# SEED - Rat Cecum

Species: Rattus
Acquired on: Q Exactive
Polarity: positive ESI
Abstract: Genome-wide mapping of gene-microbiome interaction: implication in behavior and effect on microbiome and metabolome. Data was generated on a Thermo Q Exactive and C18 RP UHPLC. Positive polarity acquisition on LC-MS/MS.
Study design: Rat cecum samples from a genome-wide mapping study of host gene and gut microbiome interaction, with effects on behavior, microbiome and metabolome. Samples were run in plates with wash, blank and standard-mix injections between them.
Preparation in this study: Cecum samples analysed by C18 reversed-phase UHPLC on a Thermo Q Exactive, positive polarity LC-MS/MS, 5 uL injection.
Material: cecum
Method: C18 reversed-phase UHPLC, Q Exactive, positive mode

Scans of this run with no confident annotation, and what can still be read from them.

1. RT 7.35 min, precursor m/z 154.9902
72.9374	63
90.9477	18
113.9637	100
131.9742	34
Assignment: Likely inorganic or metal-containing ion. (p = 0.80)

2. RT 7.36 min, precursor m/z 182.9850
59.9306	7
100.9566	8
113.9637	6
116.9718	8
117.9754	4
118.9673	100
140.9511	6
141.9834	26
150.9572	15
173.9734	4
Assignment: Likely inorganic or metal-containing ion. (p = 0.80)

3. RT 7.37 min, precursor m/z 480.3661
66.9546	5
275.2960	5
277.7694	5
292.2247	29 C16H31NNaO2+ loss of C10H20O3
439.9473	5
480.3660	100 C26H51NNaO5+ (precursor)
Assignment: Tentative composition C26H51NNaO5+. (p = 0.55)

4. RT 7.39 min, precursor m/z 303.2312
59.9887	7
81.0701	6 C6H9+
83.0858	7 C6H11+
84.9593	6
87.0756	6
93.0704	8 C7H9+
95.0854	10 C7H11+
121.1015	10 C9H13+ loss of C11H18O2
123.1165	7 C9H15+ loss of C11H16O2
132.9724	6
133.1018	9 C10H13+ loss of C10H18O2
134.0096	7
147.1172	11 C11H15+ loss of C9H16O2
153.8487	6
175.1474	9 C13H19+ loss of C7H12O2
246.2389	8
303.2306	100 C20H31O2+ (precursor)
Assignment: Likely formula C20H30O2 ([M+H]+, ion C20H31O2+). (p = 0.81)

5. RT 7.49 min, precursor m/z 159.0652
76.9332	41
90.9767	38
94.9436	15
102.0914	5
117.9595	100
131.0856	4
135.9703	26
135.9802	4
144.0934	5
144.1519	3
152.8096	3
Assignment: Likely inorganic or metal-containing ion. A better scan would help confirm this. (p = 0.78)

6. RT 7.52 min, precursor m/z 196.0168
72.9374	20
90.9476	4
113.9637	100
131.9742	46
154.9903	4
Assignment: Likely inorganic or metal-containing ion. (p = 0.80)

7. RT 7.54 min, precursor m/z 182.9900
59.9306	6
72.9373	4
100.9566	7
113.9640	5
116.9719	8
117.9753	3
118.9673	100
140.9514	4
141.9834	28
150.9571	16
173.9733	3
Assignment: Likely inorganic or metal-containing ion. (p = 0.80)

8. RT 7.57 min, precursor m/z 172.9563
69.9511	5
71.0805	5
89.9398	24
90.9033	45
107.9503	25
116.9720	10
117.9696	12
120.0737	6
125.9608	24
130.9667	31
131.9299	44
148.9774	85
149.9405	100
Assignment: Likely inorganic or metal-containing ion. (p = 0.80)

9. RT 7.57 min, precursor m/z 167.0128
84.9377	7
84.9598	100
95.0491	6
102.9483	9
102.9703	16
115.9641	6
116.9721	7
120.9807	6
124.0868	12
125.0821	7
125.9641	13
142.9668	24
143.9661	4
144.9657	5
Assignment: Likely inorganic or metal-containing ion. (p = 0.80)

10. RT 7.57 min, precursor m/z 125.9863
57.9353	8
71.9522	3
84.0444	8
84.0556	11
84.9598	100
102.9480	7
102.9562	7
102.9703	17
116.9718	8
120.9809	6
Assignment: Probably not a sample metabolite as such: calcium adduct ion, CaC3H4NO2+. (p = 0.65)

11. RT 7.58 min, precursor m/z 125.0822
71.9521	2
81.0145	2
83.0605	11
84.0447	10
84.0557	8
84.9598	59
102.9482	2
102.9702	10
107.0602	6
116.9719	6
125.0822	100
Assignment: By mass alone: 84.0557 C3H6N3+, 84.0447 C4H6NO+, 83.0605 C4H7N2+. Possible markers: 84.0447 (glutamate or glutamine fragment). No confident formula. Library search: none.

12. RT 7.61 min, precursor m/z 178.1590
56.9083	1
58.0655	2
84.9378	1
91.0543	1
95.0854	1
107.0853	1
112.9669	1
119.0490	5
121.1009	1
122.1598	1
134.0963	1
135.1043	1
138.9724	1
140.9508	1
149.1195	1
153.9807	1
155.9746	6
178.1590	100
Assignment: Composition C12H20N+; not identified further.

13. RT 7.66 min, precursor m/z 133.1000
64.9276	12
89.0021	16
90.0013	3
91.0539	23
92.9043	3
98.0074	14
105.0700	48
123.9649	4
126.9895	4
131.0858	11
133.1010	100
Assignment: Neutral losses: C2H4 to 105.0700, C3H6 to 91.0539. By mass alone: 131.0858 C10H11+, 105.0700 C8H9+, 91.0539 C7H7+. Possible markers: 91.0539 (benzyl or tropylium). No confident formula. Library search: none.

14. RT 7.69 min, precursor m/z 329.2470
64.8924	5
79.0548	8 C6H7+
86.0712	6
93.0694	7 C7H9+
95.0853	9 C7H11+
107.0853	9 C8H11+
109.1009	8 C8H13+
119.0855	13 C9H11+
121.1007	7 C9H13+
133.1011	9 C10H13+ loss of C12H20O2
168.1871	7
287.7869	8
329.2463	100 C22H33O2+ (precursor)
Assignment: Tentatively the lipid FA 22:5;O (C22H34O3, [M+H-H2O]+). (p = 0.59)

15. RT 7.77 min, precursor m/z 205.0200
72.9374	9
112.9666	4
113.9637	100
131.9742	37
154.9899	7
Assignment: Likely inorganic or metal-containing ion. (p = 0.80)

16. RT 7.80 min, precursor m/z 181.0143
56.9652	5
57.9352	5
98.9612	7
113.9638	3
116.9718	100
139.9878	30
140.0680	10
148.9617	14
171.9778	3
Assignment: Likely inorganic or metal-containing ion. (p = 0.80)

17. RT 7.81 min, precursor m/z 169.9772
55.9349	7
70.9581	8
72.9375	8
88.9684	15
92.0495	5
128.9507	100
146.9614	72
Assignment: Likely inorganic or metal-containing ion. (p = 0.80)

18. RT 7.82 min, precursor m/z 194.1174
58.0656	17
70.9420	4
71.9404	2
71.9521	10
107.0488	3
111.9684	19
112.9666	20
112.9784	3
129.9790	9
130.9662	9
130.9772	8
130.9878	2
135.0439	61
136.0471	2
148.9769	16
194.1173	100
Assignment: Likely formula C11H16NO2 ([M]+, ion C11H16NO2+).

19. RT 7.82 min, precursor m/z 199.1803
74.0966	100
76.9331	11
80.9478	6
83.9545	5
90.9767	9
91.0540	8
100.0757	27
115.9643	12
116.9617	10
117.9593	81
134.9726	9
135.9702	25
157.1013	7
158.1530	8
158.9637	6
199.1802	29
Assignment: Likely formula C11H22N2O ([M+H]+, ion C11H23N2O+).

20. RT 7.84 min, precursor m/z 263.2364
57.0704	10 C4H9+
67.0547	24 C5H7+ loss of C13H24O
81.0700	56 C6H9+ loss of C12H22O
83.0855	9 C6H11+ loss of C12H20O
87.9770	25
93.0701	12 C7H9+ loss of C11H22O
95.0855	55 C7H11+ loss of C11H20O
107.0855	8 C8H11+ loss of C10H20O
109.1012	34 C8H13+ loss of C10H18O
119.0857	6 C9H11+ loss of C9H20O
121.1010	12 C9H13+ loss of C9H18O
123.1167	24 C9H15+ loss of C9H16O
133.1010	9 C10H13+ loss of C8H18O
147.1168	23 C11H15+ loss of C7H16O
149.1322	11 C11H17+ loss of C7H14O
152.9644	6
161.1322	13 C12H17+ loss of C6H14O
163.1482	6 C12H19+ loss of C6H12O
175.1477	8 C13H19+ loss of C5H12O
195.9703	10
245.2261	43 C18H29+ loss of H2O
263.2366	100 C18H31O+ (precursor)
Assignment: Composition C18H31O+; not identified further. (p = 1.00)

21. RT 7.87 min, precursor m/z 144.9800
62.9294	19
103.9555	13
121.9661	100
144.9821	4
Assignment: Likely inorganic or metal-containing ion. A better scan would help confirm this. (p = 0.78)

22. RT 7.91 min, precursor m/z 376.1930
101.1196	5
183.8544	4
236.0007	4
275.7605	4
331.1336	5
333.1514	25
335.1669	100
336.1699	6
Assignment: Ranked ion formulas (unconfirmed): C21H30NO3S+ (score 0.14, explains 61%). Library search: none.
